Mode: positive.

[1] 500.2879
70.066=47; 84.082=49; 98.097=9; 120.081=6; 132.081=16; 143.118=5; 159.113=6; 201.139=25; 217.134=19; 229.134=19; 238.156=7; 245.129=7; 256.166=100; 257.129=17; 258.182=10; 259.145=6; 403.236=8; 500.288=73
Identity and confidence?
Tentative composition C26H38N5O5+. Retention 380 s.
Peak assignments: 70.066 C4H8N+; 84.082 C5H10N+; 98.097 C6H12N+; 120.081 C8H10N+; 132.081 C9H10N+; 143.118 C7H15N2O+; 159.113 C7H15N2O2+; 201.139 C13H17N2+; 217.134 C13H17N2O+; 229.134 C14H17N2O+; 238.156 C12H20N3O2+; 245.129 C14H17N2O2+; 256.166 C12H22N3O3+; 257.129 C15H17N2O2+; 258.182 C12H24N3O3+; 259.145 C15H19N2O2+; 403.236 C21H31N4O4+ (loss of C5H7NO); 500.288 C26H38N5O5+ precursor

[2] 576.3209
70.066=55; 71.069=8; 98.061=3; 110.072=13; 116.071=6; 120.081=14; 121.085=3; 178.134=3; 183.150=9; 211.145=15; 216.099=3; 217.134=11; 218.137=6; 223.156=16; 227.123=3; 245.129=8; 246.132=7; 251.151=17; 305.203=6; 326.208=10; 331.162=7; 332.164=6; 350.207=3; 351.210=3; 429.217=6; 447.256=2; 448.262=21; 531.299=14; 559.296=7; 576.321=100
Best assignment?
C26H44N6NaO7+; most likely C26H44N6O7 as [M+Na]+. No structure assigned. The selected precursor is its M+1 isotope peak. Retention 377 s.

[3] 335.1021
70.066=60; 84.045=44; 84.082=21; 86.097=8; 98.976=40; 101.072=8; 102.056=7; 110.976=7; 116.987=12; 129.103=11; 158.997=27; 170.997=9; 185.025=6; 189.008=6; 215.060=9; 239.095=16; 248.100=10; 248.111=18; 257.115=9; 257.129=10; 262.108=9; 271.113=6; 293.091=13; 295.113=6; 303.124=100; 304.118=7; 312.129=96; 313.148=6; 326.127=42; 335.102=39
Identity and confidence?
Probably not a sample metabolite as such: calcium adduct ion, CaC13H22NO5Na+. Retention 376 s.

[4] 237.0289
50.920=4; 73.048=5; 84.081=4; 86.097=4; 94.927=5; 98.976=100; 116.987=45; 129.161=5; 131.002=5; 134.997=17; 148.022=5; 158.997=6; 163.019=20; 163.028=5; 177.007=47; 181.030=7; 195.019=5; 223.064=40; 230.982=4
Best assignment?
Probably not a sample metabolite as such: calcium adduct ion, CaC7H12NO4Na+. A better scan would help confirm this. Retention 374 s.

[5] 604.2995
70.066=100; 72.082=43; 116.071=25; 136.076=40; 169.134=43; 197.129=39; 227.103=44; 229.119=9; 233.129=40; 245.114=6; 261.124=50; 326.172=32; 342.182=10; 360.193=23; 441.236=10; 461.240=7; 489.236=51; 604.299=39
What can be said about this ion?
Likely beta-casochemotide-1, CC(C)C(NC(=O)C1CCCN1C(=O)C(N)Cc1ccc(O)cc1)C(=O)NC(CCC(=O)O)C(=O)N1CCCC1C(=O)O or a close isomer (C29H41N5O9, [M+H]+). Class: Polypeptides. Retention 373 s.
Structure candidates for C29H41N5O9 [M+H]+, most likely first: beta-casochemotide-1, CC(C)C(NC(=O)C1CCCN1C(=O)C(N)Cc1ccc(O)cc1)C(=O)NC(CCC(=O)O)C(=O)N1CCCC1C(=O)O: 0.77; not listed: 0.23
Peak assignments: 70.066 C4H8N+; 72.082 C4H10N+; 116.071 C5H10NO2+; 136.076 C8H10NO+; 169.134 C9H17N2O+; 197.129 C10H17N2O2+; 227.103 C10H15N2O4+; 229.119 C10H17N2O4+; 233.129 C13H17N2O2+; 245.114 C10H17N2O5+; 261.124 C14H17N2O3+; 326.172 C15H24N3O5+; 342.182 C19H24N3O3+; 360.193 C19H26N3O4+; 441.236 C20H33N4O7+; 461.240 C23H33N4O6+; 489.236 C24H33N4O7+; 604.299 C29H42N5O9+ precursor

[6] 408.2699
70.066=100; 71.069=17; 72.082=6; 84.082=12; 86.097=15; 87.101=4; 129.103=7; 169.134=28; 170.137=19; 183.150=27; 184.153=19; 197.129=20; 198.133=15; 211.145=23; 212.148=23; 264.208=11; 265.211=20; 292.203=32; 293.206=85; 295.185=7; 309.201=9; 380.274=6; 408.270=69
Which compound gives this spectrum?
Tentative composition C21H35N4O4+. The selected precursor is its M+1 isotope peak. Retention 378 s.

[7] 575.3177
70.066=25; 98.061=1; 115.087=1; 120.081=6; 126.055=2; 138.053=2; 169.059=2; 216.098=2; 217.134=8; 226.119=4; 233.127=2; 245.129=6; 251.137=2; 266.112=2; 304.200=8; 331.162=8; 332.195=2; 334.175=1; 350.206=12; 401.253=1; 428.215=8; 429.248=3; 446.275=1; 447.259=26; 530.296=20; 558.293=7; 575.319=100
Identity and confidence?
Tentatively CC(C)CC(N)C(=O)N1CCCC1C(=O)NC(C(=O)N1CCCC1C(=O)NC(CCC(N)=O)C(=O)O)C(C)C or a related isomer (C26H44N6O7, [M+Na]+). Retention 379 s.
Structure candidates for C26H44N6O7 [M+Na]+, most likely first: CC(C)CC(N)C(=O)N1CCCC1C(=O)NC(C(=O)N1CCCC1C(=O)NC(CCC(N)=O)C(=O)O)C(C)C: 0.30; CCC(C)C(N)C(=O)N1CCCC1C(=O)NC(C(=O)N1CCCC1C(=O)NC(CCC(N)=O)C(=O)O)C(C)C (in silico): 0.05; not listed: 0.65
Peak assignments: 70.066 C4H8N+; 98.061 C5H8NO+; 115.087 C5H11N2O+; 120.081 C8H10N+; 126.055 C6H8NO2+; 138.053 C5H9NNaO2+; 169.059 C5H10N2NaO3+; 216.098 C8H14N3O4+; 217.134 C13H17N2O+; 226.119 C10H16N3O3+; 233.127 C11H18N2NaO2+; 245.129 C14H17N2O2+; 266.112 C10H17N3NaO4+; 304.200 C15H27N3NaO2+; 331.162 C13H23N4O6+; 334.175 C15H25N3NaO4+; 428.215 C18H30N5O7+; 446.275 C21H37N5NaO4+; 530.296 C25H41N5NaO6+ (loss of CH3NO); 558.293 C26H41N5NaO7+ (loss of NH3); 575.319 C26H44N6NaO7+ precursor

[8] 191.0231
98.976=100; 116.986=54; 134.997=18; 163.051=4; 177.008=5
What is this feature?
Probably not a sample metabolite as such: calcium adduct ion, CaC5H11O5+. Retention 379 s.

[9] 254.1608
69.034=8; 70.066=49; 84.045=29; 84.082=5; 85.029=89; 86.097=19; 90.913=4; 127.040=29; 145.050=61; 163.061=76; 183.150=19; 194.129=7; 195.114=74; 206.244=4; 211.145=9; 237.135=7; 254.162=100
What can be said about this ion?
Composition C10H24NO6+; not identified further. Retention 374 s.

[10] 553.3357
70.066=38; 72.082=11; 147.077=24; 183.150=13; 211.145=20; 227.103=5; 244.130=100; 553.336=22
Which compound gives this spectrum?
Tentatively CC(C)CC(N)C(=O)N1CCCC1C(=O)NC(C(=O)N1CCCC1C(=O)NC(CCC(N)=O)C(=O)O)C(C)C or a related isomer (C26H44N6O7, [M+H]+). Retention 380 s.
Structure candidates for C26H44N6O7 [M+H]+, most likely first: CC(C)CC(N)C(=O)N1CCCC1C(=O)NC(C(=O)N1CCCC1C(=O)NC(CCC(N)=O)C(=O)O)C(C)C: 0.33; not listed: 0.67
Peak assignments: 70.066 C4H8N+; 72.082 C4H10N+; 147.077 C5H11N2O3+; 183.150 C10H19N2O+; 211.145 C11H19N2O2+; 227.103 C10H15N2O4+; 244.130 C10H18N3O4+; 553.336 C26H45N6O7+ precursor

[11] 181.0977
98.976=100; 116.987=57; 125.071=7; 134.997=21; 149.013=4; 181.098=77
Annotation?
Tentative composition C9H13N2O2+. Possibly formed in the source. Much of the strong signal is not assigned to this ion. Retention 375 s.

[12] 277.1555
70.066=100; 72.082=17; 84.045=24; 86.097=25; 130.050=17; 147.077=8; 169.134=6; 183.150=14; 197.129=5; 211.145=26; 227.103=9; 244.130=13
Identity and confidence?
Tentatively Cyclo(Tyr-Leu), CC(C)CC1NC(=O)C(Cc2ccc(O)cc2)NC1=O or a related isomer (C15H20N2O3, [M+H]+). Class: Carboxylic acids and derivatives. Retention 381 s.
Structure candidates for C15H20N2O3 [M+H]+, most likely first: Cyclo(Tyr-Leu), CC(C)CC1NC(=O)C(Cc2ccc(O)cc2)NC1=O: 0.19; CCC(C)C1NC(=O)C(Cc2ccc(O)cc2)NC1=O: 0.13; not listed: 0.68
Peak assignments: 70.066 C4H8N+; 72.082 C4H10N+; 84.045 C4H6NO+; 86.097 C5H12N+; 130.050 C5H8NO3+; 147.077 C5H11N2O3+; 169.134 C9H17N2O+; 197.129 C10H17N2O2+ (loss of C5H4O); 211.145 C11H19N2O2+ (loss of C4H2O)

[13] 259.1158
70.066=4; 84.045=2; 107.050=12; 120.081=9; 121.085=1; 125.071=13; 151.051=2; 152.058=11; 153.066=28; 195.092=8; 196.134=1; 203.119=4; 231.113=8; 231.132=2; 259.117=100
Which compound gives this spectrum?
Low-mass fragments fit 153.066 C7H9N2O2+, 125.071 C6H9N2O+, 120.081 C8H10N+, 107.050 C7H7O+, 84.045 C4H6NO+. Often a marker: 120.081 (phenylalanine immonium); isomers are possible. Candidate ion formulas, none certain: C8H15N6O4+ (62% of fragment height). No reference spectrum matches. Retention 375 s.

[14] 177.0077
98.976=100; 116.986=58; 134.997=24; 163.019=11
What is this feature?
Probably not a sample metabolite as such: calcium adduct ion, CaC4H9O5+. Retention 372 s.

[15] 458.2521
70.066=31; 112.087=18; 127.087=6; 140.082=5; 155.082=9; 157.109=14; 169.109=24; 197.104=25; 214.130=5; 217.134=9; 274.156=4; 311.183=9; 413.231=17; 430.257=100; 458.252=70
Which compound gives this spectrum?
Tentative composition C22H32N7O4+. Retention 378 s.
Structure candidates for C22H31N7O4 [M+H]+, most likely first: N=C(N)NCCCC1NC(=O)CNC(=O)C2CCCN2C(=O)C(Cc2ccccc2)NC1=O (in silico): 0.08; N=C(N)NCCCC1NC(=O)C(Cc2ccccc2)NC(=O)C2CCCN2C(=O)CNC1=O (in silico): 0.04; not listed: 0.88
Peak assignments: 70.066 C4H8N+; 112.087 C5H10N3+; 127.087 C6H11N2O+; 140.082 C6H10N3O+; 155.082 C7H11N2O2+; 157.109 C6H13N4O+; 169.109 C7H13N4O+; 197.104 C8H13N4O2+; 214.130 C8H16N5O2+; 217.134 C13H17N2O+; 274.156 C15H20N3O2+; 311.183 C13H23N6O3+; 413.231 C21H29N6O3+ (loss of CH3NO); 430.257 C21H32N7O3+ (loss of CO); 458.252 C22H32N7O4+ precursor

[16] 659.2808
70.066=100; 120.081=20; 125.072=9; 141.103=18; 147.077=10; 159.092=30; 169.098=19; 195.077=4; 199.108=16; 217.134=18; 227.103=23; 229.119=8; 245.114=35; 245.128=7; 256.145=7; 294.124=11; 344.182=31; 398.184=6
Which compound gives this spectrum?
Likely NC(=O)CCC(NC(=O)C(CC(=O)O)NC(=O)C(Cc1c[nH]c2ccccc12)NC(=O)C1CCCN1C(=O)C(N)CC(N)=O)C(=O)O or a close isomer (C29H38N8O10, [M+H]+). Class: Polypeptides. Retention 372 s.
Structure candidates for C29H38N8O10 [M+H]+, most likely first: NC(=O)CCC(NC(=O)C(CC(=O)O)NC(=O)C(Cc1c[nH]c2ccccc12)NC(=O)C1CCCN1C(=O)C(N)CC(N)=O)C(=O)O: 0.72; not listed: 0.28
Peak assignments: 70.066 C4H8N+; 120.081 C8H10N+; 125.072 C6H9N2O+; 141.103 C7H13N2O+; 147.077 C5H11N2O3+; 159.092 C10H11N2+; 169.098 C8H13N2O2+; 195.077 C9H11N2O3+; 199.108 C9H15N2O3+; 217.134 C13H17N2O+; 227.103 C10H15N2O4+; 229.119 C10H17N2O4+; 245.114 C10H17N2O5+; 256.145 C15H18N3O+; 294.124 C17H16N3O2+; 344.182 C15H26N3O6+

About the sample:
Organism or sample type: Pseudomonas fluorescens
Acquired on: Q Exactive
Preparation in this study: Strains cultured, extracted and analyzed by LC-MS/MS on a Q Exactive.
Strain: FW300-N2E3
Study: Tiny Earth JGI strains Batch 1
